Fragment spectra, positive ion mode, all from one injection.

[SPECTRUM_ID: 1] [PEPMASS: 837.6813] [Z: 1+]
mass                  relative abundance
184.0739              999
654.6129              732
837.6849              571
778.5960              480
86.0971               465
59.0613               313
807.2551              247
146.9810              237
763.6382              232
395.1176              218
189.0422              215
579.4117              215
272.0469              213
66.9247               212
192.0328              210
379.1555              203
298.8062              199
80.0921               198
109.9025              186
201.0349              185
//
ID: The ion is C47H95N2NaO6P+. This ion alone may not settle the call. tR 190 s. Collision energy 30.

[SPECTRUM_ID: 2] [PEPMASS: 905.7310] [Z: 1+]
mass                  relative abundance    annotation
184.0733              999                   C9H12O4+•
441.3188              104
754.6699              90
259.7876              84
386.2042              80
78.0121               66
//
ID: Ion C50H102N2O9P+, likely [M+NH4]+ of C50H98NO9P; structure open. tR 185 s. Collision energy 30.

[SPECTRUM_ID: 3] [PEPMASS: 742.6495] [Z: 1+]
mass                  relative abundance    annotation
369.3507              999
161.1327              520                   C12H17+
147.1170              475                   C11H15+
92.1011               376
95.0859               340                   C7H11+
175.1485              329                   C13H19+
109.1018              325                   C8H13+
135.1169              300                   C10H15+
92.1070               263
81.0704               190                   C6H9+
243.2107              179
121.1012              177                   C9H13+
133.1005              174
215.1802              173                   C16H23+
83.0860               166                   C6H11+
105.0704              166                   C8H9+
259.2429              157                   C19H31+
149.1328              150                   C11H17+
97.1015               144                   C7H13+
273.3107              131
107.0861              129                   C8H11+
115.9248              111
77.0981               107
//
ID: A weak lead: CE 24:6, C51H80O2, [M+NH4]+. tR 216 s. Collision energy 30.

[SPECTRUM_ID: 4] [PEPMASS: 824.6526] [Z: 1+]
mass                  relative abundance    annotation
184.0735              999                   C5H15NO4P+
264.2693              253                   C18H34N+
92.1037               217
262.2539              155                   C18H32N+
683.5864              111
86.0967               82                    C5H12N+
278.2854              78                    C19H36N+
222.9829              74
485.3091              73
397.3702              61                    C25H49O3+
71.0862               54                    C5H11+
//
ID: Ion C48H91NO7P+, likely [M+H]+ of C48H90NO7P; structure open. The spectrum may be mixed. tR 190 s. Collision energy 30.

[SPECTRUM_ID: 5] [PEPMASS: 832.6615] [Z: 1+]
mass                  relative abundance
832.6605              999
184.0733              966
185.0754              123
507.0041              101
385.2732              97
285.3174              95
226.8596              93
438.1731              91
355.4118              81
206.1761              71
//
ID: Best ion formula, uncertain: C50H91NO6P+. This ion alone may not settle the call. tR 188 s. Collision energy 30.

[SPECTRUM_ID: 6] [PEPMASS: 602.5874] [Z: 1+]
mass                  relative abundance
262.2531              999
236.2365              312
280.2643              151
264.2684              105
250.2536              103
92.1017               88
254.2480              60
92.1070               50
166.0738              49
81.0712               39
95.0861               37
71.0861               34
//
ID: The ion is C40H76NO2+. tR 189 s. Collision energy 30.

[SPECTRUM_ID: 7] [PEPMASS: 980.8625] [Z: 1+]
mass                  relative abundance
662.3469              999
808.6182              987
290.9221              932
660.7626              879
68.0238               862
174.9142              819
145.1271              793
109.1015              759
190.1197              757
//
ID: The ion is C61H115NNaO6+. This ion alone may not settle the call. Some main peaks are unassigned, so the spectrum may be mixed. tR 220 s. Collision energy 30.

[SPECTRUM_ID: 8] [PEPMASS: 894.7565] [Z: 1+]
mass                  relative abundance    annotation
549.4863              999
93.0703               638                   C7H9+
350.1728              561                   C19H26O6+•
91.9014               519
185.1335              442                   C14H17+
//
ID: Best ion formula, uncertain: C57H100NO6+. tR 211 s. Collision energy 30.

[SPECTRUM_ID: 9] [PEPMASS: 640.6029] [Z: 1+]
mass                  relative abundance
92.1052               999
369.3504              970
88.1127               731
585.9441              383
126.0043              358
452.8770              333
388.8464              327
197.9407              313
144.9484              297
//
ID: Best ion formula, uncertain: C43H78NO2+. Some main peaks are unassigned, so the spectrum may be mixed. tR 216 s. Collision energy 30.

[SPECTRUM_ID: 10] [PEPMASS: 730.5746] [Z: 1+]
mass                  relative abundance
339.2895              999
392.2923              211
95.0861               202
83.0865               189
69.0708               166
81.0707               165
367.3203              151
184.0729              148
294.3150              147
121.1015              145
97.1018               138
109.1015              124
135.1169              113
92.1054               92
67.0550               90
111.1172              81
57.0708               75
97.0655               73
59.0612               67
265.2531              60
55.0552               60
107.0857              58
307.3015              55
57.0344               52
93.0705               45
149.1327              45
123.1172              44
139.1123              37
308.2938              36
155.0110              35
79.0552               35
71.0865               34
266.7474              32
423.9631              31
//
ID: The ion is C41H81NO7P+. tR 187 s. Collision energy 30.

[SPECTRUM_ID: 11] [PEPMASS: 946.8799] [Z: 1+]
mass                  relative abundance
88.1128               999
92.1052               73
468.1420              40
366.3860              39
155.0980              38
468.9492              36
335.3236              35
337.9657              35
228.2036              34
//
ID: Best ion formula, uncertain: C60H116NO6+. tR 217 s. Collision energy 30.

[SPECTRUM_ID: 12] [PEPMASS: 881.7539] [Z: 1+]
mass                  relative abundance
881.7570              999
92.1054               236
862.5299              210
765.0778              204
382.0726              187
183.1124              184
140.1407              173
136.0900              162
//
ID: The ion is C55H102NaO6+. This ion alone may not settle the call. tR 218 s. Collision energy 30.

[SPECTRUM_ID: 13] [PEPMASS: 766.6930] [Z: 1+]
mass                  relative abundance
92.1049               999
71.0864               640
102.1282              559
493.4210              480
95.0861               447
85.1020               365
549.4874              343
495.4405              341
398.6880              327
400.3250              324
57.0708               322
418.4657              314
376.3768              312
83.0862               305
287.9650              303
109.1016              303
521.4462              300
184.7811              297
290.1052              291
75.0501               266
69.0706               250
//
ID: The ion is C47H92NO6+. tR 210 s. Collision energy 30.

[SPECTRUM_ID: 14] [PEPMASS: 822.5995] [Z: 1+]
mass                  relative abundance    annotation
184.0735              999
92.1057               120
86.0971               108                   C5H12N+
185.0773              55
186.0771              44
101.9610              40
384.7631              40
202.9519              35
73.9185               33
//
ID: Best ion formula, uncertain: C45H86NNaO8P+. This ion alone may not settle the call. tR 170 s. Collision energy 30.

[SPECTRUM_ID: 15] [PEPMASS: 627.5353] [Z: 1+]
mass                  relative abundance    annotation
341.3038              999
81.0707               979                   C6H9+
119.0861              864                   C9H11+
57.0708               833                   C4H9+
67.0550               786                   C5H7+
109.1018              769                   C8H13+
95.0860               708                   C7H11+
97.1021               706                   C7H13+
248.3058              586
562.1614              536
150.8456              477
//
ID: Best ion formula, uncertain: C41H71O4+. The call may need more than this one scan. tR 180 s. Collision energy 30.

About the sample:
Species: Homo sapiens
Mass spectrometer: Thermo Q Exactive Orbitrap
Strain: A375
Extract: methanol
Method: positive ion mode, C18 reversed phase
Material: melanoma cells
This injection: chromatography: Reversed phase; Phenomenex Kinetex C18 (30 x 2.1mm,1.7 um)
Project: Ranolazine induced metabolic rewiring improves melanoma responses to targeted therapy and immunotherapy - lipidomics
